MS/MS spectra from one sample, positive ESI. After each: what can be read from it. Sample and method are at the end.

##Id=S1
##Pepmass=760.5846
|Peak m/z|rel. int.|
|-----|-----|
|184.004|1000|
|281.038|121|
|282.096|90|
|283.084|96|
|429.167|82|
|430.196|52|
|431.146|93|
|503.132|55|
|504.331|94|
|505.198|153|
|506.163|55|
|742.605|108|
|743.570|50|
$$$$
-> The ion is C42H83NO8P+. This scan alone may not settle the call. Retention 2529 s.

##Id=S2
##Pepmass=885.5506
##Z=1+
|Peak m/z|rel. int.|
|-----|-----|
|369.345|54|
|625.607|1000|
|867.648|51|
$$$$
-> Best ion formula, uncertain: C47H82O13P+. This scan alone may not settle the call. Much of the strong signal is not assigned to this ion. Retention 2697 s.

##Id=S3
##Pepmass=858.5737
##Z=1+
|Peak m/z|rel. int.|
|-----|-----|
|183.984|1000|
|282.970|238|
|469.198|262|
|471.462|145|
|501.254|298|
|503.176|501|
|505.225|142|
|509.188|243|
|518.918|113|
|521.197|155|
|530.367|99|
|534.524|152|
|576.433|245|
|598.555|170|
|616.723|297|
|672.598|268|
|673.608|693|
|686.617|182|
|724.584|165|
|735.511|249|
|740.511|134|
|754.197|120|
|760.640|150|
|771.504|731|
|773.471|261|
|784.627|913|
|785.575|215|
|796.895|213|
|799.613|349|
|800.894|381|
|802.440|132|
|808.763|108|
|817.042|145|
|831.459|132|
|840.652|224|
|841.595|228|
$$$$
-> Best ion formula, uncertain: C48H81N3O8P+. Another ion of the same compound would help confirm this. Retention 2563 s.

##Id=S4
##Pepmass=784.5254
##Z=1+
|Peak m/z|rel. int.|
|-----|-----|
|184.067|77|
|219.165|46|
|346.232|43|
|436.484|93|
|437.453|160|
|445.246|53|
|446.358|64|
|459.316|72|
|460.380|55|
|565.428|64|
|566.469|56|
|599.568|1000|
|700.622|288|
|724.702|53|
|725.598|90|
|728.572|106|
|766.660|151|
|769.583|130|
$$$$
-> Best ion formula, uncertain: C48H70N3O6+. Another ion of the same compound would help confirm this. Much of the strong signal is not assigned to this ion. Retention 2736 s.

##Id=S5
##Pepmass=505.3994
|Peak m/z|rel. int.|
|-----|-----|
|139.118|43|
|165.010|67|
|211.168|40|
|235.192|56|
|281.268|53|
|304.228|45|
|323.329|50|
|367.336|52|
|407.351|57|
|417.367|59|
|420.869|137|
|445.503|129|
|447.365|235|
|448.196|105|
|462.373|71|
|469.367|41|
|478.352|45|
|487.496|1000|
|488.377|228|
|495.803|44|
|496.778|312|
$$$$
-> Best ion formula, uncertain: C30H53N2O4+. This scan alone may not settle the call. Retention 2606 s.

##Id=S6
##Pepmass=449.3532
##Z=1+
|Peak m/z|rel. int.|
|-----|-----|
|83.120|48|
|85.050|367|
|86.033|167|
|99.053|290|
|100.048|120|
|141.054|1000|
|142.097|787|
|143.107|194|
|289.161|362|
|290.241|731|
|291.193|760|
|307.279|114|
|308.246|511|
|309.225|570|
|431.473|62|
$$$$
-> Fragments with one fitting formula: 143.107 C8H15O2+, 142.097 C6H12N3O+, 141.054 C7H9O3+. Retention 2725 s.

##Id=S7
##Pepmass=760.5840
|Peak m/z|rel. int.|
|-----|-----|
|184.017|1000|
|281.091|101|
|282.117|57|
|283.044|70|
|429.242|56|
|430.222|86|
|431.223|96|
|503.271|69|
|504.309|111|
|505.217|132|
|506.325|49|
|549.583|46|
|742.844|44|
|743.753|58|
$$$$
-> Tentatively the lipid PC 34:1 (C42H82NO8P, [M+H]+). This scan alone may not settle the call. (p = 0.69). Retention 2589 s.
Peaks:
- m/z 184.017 C7H7NO3P+
- m/z 504.309 C25H47NO7P+
- m/z 506.325 C25H49NO7P+

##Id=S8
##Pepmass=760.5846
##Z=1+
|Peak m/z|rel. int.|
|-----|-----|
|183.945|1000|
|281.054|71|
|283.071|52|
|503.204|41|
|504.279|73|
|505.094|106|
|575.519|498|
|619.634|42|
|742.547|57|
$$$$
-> Best ion formula, uncertain: C42H83NO8P+. This scan alone may not settle the call. Much of the strong signal is not assigned to this ion. Retention 2856 s.

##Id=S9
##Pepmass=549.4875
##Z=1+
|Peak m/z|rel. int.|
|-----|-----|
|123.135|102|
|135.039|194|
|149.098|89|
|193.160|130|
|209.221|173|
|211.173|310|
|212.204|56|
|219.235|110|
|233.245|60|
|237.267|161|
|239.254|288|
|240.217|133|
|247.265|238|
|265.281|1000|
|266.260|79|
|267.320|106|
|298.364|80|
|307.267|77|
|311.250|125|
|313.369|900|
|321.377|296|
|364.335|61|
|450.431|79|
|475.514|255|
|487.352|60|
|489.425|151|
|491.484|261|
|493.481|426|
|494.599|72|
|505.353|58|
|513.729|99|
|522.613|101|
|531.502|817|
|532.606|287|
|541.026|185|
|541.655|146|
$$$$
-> The ion is C35H65O4+. This scan alone may not settle the call. Retention 2661 s.

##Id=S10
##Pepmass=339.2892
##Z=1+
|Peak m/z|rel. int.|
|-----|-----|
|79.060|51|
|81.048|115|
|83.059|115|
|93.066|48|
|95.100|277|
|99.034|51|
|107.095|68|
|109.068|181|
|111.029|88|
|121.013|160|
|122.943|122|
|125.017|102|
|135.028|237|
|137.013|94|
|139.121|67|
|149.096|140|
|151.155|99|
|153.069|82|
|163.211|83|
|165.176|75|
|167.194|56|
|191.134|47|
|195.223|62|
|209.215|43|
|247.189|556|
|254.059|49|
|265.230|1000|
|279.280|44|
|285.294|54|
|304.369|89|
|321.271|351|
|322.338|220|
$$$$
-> The ion is C21H39O3+. This scan alone may not settle the call. Retention 2495 s.

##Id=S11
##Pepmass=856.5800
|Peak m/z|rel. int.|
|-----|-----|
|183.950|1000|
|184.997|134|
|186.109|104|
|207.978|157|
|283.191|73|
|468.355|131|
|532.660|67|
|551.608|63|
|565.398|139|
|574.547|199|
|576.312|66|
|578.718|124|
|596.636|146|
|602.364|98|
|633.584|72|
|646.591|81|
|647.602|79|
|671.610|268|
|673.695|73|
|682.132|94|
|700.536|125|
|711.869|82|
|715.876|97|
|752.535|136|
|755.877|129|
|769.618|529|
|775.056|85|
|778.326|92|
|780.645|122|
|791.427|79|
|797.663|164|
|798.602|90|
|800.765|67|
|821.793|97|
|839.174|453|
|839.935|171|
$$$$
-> Best ion formula, uncertain: C43H85NO13P+. What was isolated is the M+2 isotope of that ion. Retention 2916 s.

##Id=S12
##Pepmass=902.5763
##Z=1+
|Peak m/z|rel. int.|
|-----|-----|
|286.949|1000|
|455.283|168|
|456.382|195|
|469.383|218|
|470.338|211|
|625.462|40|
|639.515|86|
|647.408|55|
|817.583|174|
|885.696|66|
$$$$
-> The ion is C47H85NO13P+. Another ion of the same compound would help confirm this. Retention 2691 s.

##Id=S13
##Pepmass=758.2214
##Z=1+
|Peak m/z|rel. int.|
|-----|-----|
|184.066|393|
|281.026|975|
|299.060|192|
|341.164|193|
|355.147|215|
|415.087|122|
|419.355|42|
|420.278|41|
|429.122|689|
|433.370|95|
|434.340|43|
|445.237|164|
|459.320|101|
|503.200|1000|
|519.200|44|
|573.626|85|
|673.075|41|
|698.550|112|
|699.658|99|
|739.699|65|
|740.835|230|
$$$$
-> Likely siloxane background ion. This scan alone may not settle the call. (p = 0.93). Retention 2601 s.

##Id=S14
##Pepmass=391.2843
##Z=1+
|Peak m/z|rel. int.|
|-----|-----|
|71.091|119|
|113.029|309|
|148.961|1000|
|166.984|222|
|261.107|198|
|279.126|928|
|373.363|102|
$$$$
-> Best ion formula, uncertain: C24H39O4+. This scan alone may not settle the call. Much of the strong signal is not assigned to this ion. Retention 2812 s.

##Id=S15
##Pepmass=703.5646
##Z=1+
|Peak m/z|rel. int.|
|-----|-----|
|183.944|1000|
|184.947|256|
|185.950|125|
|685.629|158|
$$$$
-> Best ion formula, uncertain: C39H78N2O6P+. What was isolated is the M+2 isotope of that ion. Retention 2763 s.

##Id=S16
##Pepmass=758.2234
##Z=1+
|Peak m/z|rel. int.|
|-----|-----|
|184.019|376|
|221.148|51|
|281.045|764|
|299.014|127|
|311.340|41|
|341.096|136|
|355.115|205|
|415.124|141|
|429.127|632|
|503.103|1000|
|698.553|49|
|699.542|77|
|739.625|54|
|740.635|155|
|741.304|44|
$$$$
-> Likely siloxane background ion. This scan alone may not settle the call. (p = 0.93). Retention 2460 s.

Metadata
Sample origin: Homo sapiens
MS platform: LTQ Orbitrap Velos
Method: lipidomics, positive mode
Treatment: MERS-CoV delta4b mutant infection
Material: Calu-3 2B4 cells
Time: 3 hours
Study: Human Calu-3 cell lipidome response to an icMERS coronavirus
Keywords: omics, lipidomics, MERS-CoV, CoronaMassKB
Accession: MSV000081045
